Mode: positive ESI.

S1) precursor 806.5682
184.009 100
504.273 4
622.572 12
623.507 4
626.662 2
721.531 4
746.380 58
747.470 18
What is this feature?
Best ion formula, uncertain: C46H81NO8P+. A better scan would help confirm this. Observed at 18.1 min.

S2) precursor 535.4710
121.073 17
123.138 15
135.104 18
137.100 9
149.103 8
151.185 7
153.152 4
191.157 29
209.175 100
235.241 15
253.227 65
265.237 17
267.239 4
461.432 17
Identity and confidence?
Ion formula C34H63O4+; adduct and structure open. A better scan would help confirm this. Observed at 18.1 min.

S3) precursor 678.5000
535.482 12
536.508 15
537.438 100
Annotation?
Best ion formula, uncertain: C44H69ClNO2+. A better scan would help confirm this. Observed at 18.2 min.

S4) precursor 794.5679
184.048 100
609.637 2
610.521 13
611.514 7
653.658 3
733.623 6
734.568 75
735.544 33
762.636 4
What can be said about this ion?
Best ion formula, uncertain: C45H81NO8P+. A better scan would help confirm this. Much of the strong signal is not assigned to this ion. Observed at 18.3 min.

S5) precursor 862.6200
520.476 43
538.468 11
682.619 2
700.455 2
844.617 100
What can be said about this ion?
C46H88NO13+; most likely C46H87NO13 as [M+H]+. No structure assigned. A better scan would help confirm this. Observed at 18.4 min.
Peak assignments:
844.617 = C46H86NO12+ (H2O lost)

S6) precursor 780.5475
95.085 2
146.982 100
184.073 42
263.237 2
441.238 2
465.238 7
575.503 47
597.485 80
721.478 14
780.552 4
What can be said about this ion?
C42H80NNaO8P+; most likely C42H80NO8P as [M+Na]+. No structure assigned. Class: Glycerophospholipids. Observed at 19.2 min.
Peak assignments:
146.982 = C2H5NaO4P+
465.238 = C23H39NaO6P+
721.478 = C39H71NaO8P+ (C3H9N lost)
780.552 = C42H80NNaO8P+ (precursor)

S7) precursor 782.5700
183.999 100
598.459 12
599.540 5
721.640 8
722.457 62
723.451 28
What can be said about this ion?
Best ion formula, uncertain: C44H81NO8P+. A better scan would help confirm this. Observed at 19.3 min.

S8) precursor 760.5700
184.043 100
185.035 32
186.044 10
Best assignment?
Best ion formula, uncertain: C45H78NO8+. A better scan would help confirm this. Much of the strong signal is not assigned to this ion. Observed at 19.3 min.

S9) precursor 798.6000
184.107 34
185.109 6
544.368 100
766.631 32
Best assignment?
Best ion formula, uncertain: C45H85NO8P+. Much of the strong signal is not assigned to this ion. Observed at 19.5 min.

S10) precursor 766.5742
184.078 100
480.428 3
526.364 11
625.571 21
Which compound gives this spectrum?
Best ion formula, uncertain: C44H81NO7P+. Much of the strong signal is not assigned to this ion. Observed at 19.7 min.

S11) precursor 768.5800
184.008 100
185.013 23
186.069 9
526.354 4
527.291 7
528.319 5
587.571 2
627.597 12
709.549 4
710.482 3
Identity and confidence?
A weak lead: PC 36:3, C44H82NO8P, [M+H-H2O]+. The selected precursor is its M+2 isotope peak. Observed at 19.9 min.

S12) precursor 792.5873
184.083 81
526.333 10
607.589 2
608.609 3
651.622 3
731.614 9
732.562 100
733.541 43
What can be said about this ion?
Best ion formula, uncertain: C46H83NO7P+. Observed at 20.1 min.

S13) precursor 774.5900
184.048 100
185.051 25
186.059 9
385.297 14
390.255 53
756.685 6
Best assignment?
Best ion formula, uncertain: C46H80NO8+. A better scan would help confirm this. Much of the strong signal is not assigned to this ion. Observed at 20.1 min.

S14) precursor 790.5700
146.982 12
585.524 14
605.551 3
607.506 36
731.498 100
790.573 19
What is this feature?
C44H82NNaO7P+; most likely C44H82NO7P as [M+Na]+. No structure assigned. Class: Glycerophospholipids. Observed at 20.1 min.
Peak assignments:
146.982 = C2H5NaO4P+
731.498 = C41H73NaO7P+ (C3H9N lost)
790.573 = C44H82NNaO7P+ (precursor)

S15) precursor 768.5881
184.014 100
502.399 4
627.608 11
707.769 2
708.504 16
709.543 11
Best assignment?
Best ion formula, uncertain: C44H83NO7P+. Observed at 20.4 min.

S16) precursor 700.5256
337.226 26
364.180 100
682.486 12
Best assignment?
Likely the lipid PE 34:1 (C39H76NO8P, [M+H-H2O]+). Observed at 20.6 min.
Peak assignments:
337.226 = C19H31NO4+•

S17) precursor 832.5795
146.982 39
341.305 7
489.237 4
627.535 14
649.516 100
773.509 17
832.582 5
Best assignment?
A weak lead: PC 38:4, C46H84NO8P, [M+Na]+. Observed at 20.8 min.
Peak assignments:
146.982 = C2H5NaO4P+
341.305 = C21H41O3+
489.237 = C25H39NaO6P+
627.535 = C41H71O4+
773.509 = C43H75NaO8P+ (C3H9N lost)
832.582 = C46H84NNaO8P+ (precursor)

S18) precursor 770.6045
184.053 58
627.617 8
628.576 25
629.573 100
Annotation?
Best ion formula, uncertain: C44H85NO7P+. Observed at 21.1 min.

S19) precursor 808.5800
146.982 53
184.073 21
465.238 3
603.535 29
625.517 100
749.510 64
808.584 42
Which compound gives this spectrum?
Best ion formula, uncertain: C44H84NNaO8P+. Observed at 21.1 min.
Peak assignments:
146.982 = C2H5NaO4P+
603.535 = C39H71O4+
749.510 = C41H75NaO8P+ (C3H9N lost)
808.584 = C44H84NNaO8P+ (precursor)

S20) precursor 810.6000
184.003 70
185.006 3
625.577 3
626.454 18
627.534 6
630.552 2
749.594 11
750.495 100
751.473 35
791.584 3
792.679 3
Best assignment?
Best ion formula, uncertain: C46H85NO8P+. A better scan would help confirm this. Much of the strong signal is not assigned to this ion. Observed at 21.2 min.

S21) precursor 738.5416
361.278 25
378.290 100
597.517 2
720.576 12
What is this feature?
Best ion formula, uncertain: C42H77NO7P+. A better scan would help confirm this. Observed at 21.2 min.

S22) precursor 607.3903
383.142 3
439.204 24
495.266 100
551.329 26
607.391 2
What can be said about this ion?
C38H56O4P+; most likely C38H55O4P as [M+H]+. No structure assigned. Class: Organic phosphoric acids and derivatives. Observed at 21.3 min.
Peak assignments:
439.204 = C26H32O4P+
495.266 = C30H40O4P+
551.329 = C34H48O4P+ (C4H8 lost)
607.391 = C38H56O4P+ (precursor)
Structure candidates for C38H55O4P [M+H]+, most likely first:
16% CC(C)(C)c1ccc(OP(=O)(Oc2ccc(C(C)(C)C)cc2C(C)(C)C)Oc2ccc(C(C)(C)C)cc2C(C)(C)C)cc1 (in silico)
4% (2-tert-butylphenyl) bis(2,4-ditert-butylphenyl) phosphate, CC(C)(C)c1ccc(OP(=O)(Oc2ccccc2C(C)(C)C)Oc2ccc(C(C)(C)C)cc2C(C)(C)C)c(C(C)(C)C)c1
80% something else

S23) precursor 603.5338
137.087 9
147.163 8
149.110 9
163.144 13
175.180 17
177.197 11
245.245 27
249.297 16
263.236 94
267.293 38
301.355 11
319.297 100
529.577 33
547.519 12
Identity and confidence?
Best ion formula, uncertain: C39H71O4+. Observed at 21.3 min.

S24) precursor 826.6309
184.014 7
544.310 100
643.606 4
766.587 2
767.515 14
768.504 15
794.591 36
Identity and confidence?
Best ion formula, uncertain: C47H89NO8P+. Much of the strong signal is not assigned to this ion. Observed at 21.4 min.

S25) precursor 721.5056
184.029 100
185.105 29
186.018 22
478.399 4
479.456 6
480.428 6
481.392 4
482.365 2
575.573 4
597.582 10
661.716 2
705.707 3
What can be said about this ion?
Best ion formula, uncertain: C38H73O12+. A better scan would help confirm this. Much of the strong signal is not assigned to this ion. Observed at 21.4 min.

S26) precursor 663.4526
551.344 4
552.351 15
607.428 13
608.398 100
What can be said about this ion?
Likely Tris(2,4-di-tert-butylphenyl)phosphate, CC(C)(C)c1ccc(OP(=O)(Oc2ccc(C(C)(C)C)cc2C(C)(C)C)Oc2ccc(C(C)(C)C)cc2C(C)(C)C)c(C(C)(C)C)c1 (C42H63O4P, [M+H]+). Class: Organic phosphoric acids and derivatives. A better scan would help confirm this. Observed at 21.4 min.
Peak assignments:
607.428 = C39H60O3P+ (C3H4O lost)
608.398 = C38H57O4P+•
Structure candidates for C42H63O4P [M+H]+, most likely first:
78% Tris(2,4-di-tert-butylphenyl)phosphate, CC(C)(C)c1ccc(OP(=O)(Oc2ccc(C(C)(C)C)cc2C(C)(C)C)Oc2ccc(C(C)(C)C)cc2C(C)(C)C)c(C(C)(C)C)c1
22% something else

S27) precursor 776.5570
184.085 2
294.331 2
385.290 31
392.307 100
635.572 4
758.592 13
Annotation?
Ion formula C45H79NO7P+; adduct and structure open. A better scan would help confirm this. Observed at 21.5 min.
Peak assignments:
385.290 = C29H37+

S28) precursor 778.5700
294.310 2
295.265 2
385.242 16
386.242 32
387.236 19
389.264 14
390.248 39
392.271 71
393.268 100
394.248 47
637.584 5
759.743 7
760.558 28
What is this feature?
Best ion formula, uncertain: C45H81NO7P+. A better scan would help confirm this. Observed at 21.6 min.
Peak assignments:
385.242 = C27H31NO+•

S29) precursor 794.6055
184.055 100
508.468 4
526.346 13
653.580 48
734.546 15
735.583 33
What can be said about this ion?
Best ion formula, uncertain: C46H85NO7P+. A better scan would help confirm this. Much of the strong signal is not assigned to this ion. Observed at 21.7 min.

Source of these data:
Organism or sample type: Homo sapiens
Instrument: LTQ Velos ETD
Study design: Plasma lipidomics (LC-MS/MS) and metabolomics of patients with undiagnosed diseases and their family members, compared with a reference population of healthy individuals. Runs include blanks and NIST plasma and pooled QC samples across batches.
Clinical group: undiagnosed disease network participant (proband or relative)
Method: LC-MS/MS lipidomics, positive mode
Material: blood plasma
Data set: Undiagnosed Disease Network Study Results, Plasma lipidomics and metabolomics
